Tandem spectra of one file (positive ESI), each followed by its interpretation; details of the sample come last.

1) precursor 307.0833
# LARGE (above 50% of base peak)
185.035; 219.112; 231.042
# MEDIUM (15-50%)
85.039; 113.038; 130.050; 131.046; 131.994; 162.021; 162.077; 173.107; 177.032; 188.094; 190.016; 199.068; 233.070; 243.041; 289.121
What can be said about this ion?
Fragments with one fitting formula: 113.038 C9H5+, 85.039 C3H5N2O+. Retention 42 s.

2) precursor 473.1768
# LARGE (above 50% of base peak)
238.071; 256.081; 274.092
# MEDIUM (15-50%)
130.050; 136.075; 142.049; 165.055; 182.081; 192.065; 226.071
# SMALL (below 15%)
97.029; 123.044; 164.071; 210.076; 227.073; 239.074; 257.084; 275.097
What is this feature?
Best ion formula, uncertain: C20H29N2O11+. Estimated probability 0.78. Retention 30 s.
Peak formulas, by exact mass: 97.029 C5H5O2+ | 123.044 C7H7O2+ | 130.050 C5H8NO3+ | 136.075 C8H10NO+ | 142.049 C6H8NO3+ | 164.071 C9H10NO2+ | 165.055 C9H9O3+ | 182.081 C9H12NO3+ | 192.065 C10H10NO3+ | 210.076 C10H12NO4+ | 226.071 C10H12NO5+ | 238.071 C11H12NO5+ | 256.081 C11H14NO6+ | 274.092 C11H16NO7+

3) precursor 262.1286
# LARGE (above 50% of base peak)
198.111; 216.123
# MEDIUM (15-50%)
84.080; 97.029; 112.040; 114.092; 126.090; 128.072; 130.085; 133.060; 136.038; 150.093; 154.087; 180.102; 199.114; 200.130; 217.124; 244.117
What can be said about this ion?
Ion C11H20NO6+, likely [M+H]+ of C11H19NO6; structure open. Estimated probability 0.84. Retention 24 s.
Structure candidates, most likely first: O=C(CNC1(C(=O)O)CCCC1)C(O)C(O)CO as [M+H]+ (in silico): 7% | CC(C)C(NCC(=O)C(O)C(O)C(O)CO)C(=O)O as [M+H-H2O]+: 4% | none of these: 89%
Peak formulas, by exact mass: 84.080 C5H10N+ | 97.029 C5H5O2+ | 112.040 C5H6NO2+ | 114.092 C6H12NO+ | 126.090 C7H12NO+ | 154.087 C8H12NO2+ | 180.102 C10H14NO2+ loss of CH6O4 | 198.111 C10H16NO3+ loss of CH2O2 + H2O | 216.123 C10H18NO4+ loss of CH2O2 | 244.117 C11H18NO5+ loss of H2O

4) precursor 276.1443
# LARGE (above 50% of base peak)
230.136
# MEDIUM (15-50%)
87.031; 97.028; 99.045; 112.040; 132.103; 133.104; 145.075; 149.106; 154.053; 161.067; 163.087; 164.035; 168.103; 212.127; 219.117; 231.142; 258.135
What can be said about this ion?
Best ion formula, uncertain: C12H22NO6+. A better scan would help confirm this. Retention 36 s.

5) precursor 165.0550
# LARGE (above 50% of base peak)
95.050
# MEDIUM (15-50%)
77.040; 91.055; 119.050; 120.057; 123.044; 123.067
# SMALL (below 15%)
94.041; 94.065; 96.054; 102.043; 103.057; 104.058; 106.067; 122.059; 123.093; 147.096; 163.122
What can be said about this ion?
The ion is C9H9O3+. A better scan would help confirm this. Estimated probability 0.97. Retention 36 s.
Peak formulas, by exact mass: 91.055 C7H7+ loss of C2H2O3 | 95.050 C6H7O+ loss of C3H2O2 | 119.050 C8H7O+ loss of CH2O2 | 120.057 C8H8O+• | 123.044 C7H7O2+ loss of C2H2O

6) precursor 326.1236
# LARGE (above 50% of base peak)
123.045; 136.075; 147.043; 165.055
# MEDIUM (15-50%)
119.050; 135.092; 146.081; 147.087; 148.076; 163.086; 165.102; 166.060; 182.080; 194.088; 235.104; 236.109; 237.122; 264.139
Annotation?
Ion C15H20NO7+, likely [M+H]+ of C15H19NO7; structure open. Retention 39 s.

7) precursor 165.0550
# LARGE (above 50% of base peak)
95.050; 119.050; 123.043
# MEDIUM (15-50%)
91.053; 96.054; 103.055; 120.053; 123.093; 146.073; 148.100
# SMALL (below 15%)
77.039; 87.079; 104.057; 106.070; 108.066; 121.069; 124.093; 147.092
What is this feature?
The ion is C9H9O3+. Retention 30 s.

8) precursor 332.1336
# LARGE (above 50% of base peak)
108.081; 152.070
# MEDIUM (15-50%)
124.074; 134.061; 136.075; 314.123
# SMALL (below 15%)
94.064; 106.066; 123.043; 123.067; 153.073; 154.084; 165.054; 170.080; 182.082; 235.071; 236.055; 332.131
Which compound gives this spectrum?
Tentatively Pyridoxine + O-Hex, Cc1ncc(COC2OC(CO)C(O)C(O)C2O)c(CO)c1O or a related isomer (C14H21NO8, [M+H]+). Class: Pyridines and derivatives. Estimated probability 0.65. Retention 33 s.
Structure candidates for C14H21NO8 [M+H]+, most likely first: Pyridoxine + O-Hex, Cc1ncc(COC2OC(CO)C(O)C(O)C2O)c(CO)c1O: 23% | Cc1ncc(COCC2OC(O)C(O)C(O)C2O)c(CO)c1O: 6% | Cc1ncc(COC2(CO)OC(CO)C(O)C2O)c(CO)c1O: 4% | none of these: 67%
Peak formulas, by exact mass: 94.064 C6H8N+ | 108.081 C7H10N+ | 123.043 C7H7O2+ | 124.074 C7H10NO+ | 136.075 C8H10NO+ | 152.070 C8H10NO2+ | 165.054 C9H9O3+ | 170.080 C8H12NO3+ | 236.055 C11H10NO5+ loss of C3H12O3 | 314.123 C14H20NO7+ loss of H2O | 332.131 precursor

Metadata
Species: Solanum tuberosum
Instrument: maXis Impact
Study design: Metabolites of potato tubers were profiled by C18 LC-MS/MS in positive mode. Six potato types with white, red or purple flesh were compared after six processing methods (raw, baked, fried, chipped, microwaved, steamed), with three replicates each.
Strain: Russet Burbank
Method: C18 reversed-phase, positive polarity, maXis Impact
Material: potato tuber
Treatment: Fries
Flesh color: White
Project: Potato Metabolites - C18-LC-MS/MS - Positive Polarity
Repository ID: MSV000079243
